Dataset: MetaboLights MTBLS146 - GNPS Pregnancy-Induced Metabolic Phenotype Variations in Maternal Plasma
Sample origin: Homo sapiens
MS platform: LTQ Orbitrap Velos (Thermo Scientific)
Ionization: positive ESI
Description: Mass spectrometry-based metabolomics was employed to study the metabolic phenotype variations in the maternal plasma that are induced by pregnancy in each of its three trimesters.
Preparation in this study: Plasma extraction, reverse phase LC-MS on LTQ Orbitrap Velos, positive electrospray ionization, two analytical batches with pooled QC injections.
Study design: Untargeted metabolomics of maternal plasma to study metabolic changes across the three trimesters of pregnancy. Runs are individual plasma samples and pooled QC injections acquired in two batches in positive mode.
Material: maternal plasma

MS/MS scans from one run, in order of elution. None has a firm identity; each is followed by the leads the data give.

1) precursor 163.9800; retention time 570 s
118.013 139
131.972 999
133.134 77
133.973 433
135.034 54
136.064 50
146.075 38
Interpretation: Reads as inorganic or metal-containing ion. A better scan would help confirm this. (p = 0.78)

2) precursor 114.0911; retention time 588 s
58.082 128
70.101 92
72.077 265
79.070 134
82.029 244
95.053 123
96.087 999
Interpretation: Tentative composition C6H12NO+. Some main peaks are unassigned, so the spectrum may be mixed.

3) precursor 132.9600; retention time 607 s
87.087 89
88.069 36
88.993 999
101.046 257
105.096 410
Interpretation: Reads as inorganic or metal-containing ion. A better scan would help confirm this. (p = 0.78)

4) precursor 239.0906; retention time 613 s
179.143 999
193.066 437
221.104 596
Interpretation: Tentative composition C12H15O5+. A better scan would help confirm this. Some main peaks are unassigned, so the spectrum may be mixed.

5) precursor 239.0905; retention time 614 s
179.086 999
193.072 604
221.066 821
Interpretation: Tentative composition C12H15O5+. A better scan would help confirm this. Some main peaks are unassigned, so the spectrum may be mixed.

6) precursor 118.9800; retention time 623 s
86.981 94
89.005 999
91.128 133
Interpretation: Reads as inorganic or metal-containing ion. A better scan would help confirm this. (p = 0.78)

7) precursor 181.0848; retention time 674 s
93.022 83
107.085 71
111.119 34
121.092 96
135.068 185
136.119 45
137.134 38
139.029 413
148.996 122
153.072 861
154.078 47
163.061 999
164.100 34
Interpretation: Tentative composition C10H13O3+. A better scan would help confirm this. Some main peaks are unassigned, so the spectrum may be mixed.

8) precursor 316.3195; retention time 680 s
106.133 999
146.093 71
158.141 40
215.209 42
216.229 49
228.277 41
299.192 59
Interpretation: Tentative composition C19H42NO2+. A better scan would help confirm this. Some main peaks are unassigned, so the spectrum may be mixed.

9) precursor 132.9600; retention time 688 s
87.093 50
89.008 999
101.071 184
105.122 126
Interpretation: Reads as inorganic or metal-containing ion. A better scan would help confirm this. (p = 0.78)

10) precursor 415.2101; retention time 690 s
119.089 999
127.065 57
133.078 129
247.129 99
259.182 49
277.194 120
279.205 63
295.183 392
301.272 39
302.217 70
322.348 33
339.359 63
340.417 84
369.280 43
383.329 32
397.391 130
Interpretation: Tentative composition C24H31O6+. A better scan would help confirm this. Some main peaks are unassigned, so the spectrum may be mixed.

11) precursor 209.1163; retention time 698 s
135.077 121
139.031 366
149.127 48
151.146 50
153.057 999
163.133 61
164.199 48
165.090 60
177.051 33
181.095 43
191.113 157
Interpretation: Composition C12H17O3+; not identified further. A better scan would help confirm this. Some main peaks are unassigned, so the spectrum may be mixed.

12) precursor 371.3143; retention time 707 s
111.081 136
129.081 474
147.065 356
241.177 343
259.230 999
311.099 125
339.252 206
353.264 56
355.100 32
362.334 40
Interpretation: Tentative composition C22H43O4+. A better scan would help confirm this. Some main peaks are unassigned, so the spectrum may be mixed.

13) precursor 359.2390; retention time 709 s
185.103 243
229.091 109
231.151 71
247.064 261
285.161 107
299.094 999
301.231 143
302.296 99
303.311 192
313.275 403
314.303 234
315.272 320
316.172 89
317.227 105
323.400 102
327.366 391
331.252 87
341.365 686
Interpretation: Reads as siloxane background ion. A better scan would help confirm this. (p = 0.93)

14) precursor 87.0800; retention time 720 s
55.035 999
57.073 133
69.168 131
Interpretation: Composition C5H11O+; not identified further. A better scan would help confirm this. Some main peaks are unassigned, so the spectrum may be mixed.

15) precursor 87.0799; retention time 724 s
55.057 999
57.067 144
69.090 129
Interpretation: Composition C5H11O+; not identified further. A better scan would help confirm this. Some main peaks are unassigned, so the spectrum may be mixed.

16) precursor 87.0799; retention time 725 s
55.054 999 C4H7+
57.115 124
69.061 123
Interpretation: Likely formula C5H10O ([M+H]+, ion C5H11O+). Likely class: Organooxygen compounds. A better scan would help confirm this. (p = 0.88).
Structure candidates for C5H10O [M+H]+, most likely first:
- Isovaleraldehyde, CC(C)CC=O, p=14%
- 2-methylbutanal, CCC(C)C=O, p=7%
- 2-methyl-3-buten-2-ol, C=CC(C)(C)O, p=5%
- 2-penten-1-ol, CCC=CCO, p=3%
- other, p=71%

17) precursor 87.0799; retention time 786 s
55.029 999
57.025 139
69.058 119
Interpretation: Tentative composition C5H11O+. A better scan would help confirm this. Some main peaks are unassigned, so the spectrum may be mixed.

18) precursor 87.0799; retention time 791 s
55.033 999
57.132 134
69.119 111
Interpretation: Composition C5H11O+; not identified further. A better scan would help confirm this. Some main peaks are unassigned, so the spectrum may be mixed.

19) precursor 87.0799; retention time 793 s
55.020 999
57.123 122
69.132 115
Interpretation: Tentative composition C5H11O+. A better scan would help confirm this. Some main peaks are unassigned, so the spectrum may be mixed.

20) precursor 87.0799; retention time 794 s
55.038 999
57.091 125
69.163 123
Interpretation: Composition C5H11O+; not identified further. A better scan would help confirm this. Some main peaks are unassigned, so the spectrum may be mixed.

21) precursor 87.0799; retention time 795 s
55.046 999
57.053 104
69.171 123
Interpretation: Tentative composition C5H11O+. A better scan would help confirm this. Some main peaks are unassigned, so the spectrum may be mixed.

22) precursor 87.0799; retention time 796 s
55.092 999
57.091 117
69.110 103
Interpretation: Composition C5H11O+; not identified further. A better scan would help confirm this. Some main peaks are unassigned, so the spectrum may be mixed.

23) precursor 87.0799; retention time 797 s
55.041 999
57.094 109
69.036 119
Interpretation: Composition C5H11O+; not identified further. A better scan would help confirm this. Some main peaks are unassigned, so the spectrum may be mixed.

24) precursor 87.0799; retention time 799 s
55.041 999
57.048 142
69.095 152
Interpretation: Tentative composition C5H11O+. A better scan would help confirm this. Some main peaks are unassigned, so the spectrum may be mixed.

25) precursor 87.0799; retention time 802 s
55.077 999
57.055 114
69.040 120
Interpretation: Composition C5H11O+; not identified further. A better scan would help confirm this. Some main peaks are unassigned, so the spectrum may be mixed.
